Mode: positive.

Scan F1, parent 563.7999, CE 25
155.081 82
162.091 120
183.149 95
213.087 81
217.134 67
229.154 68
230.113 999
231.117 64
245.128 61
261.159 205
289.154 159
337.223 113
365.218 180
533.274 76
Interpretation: By mass alone: 162.091 C10H12NO+, 155.081 C7H11N2O2+.

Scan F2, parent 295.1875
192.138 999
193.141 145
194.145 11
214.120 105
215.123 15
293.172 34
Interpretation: Unassigned.

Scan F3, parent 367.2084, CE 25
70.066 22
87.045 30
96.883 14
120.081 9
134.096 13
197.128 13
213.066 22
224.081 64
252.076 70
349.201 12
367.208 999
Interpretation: By mass alone: 134.096 C9H12N+, 120.081 C8H10N+, 87.045 C4H7O2+, 70.066 C4H8N+. Commonly read as 70.066 (proline immonium), though other structures fit.
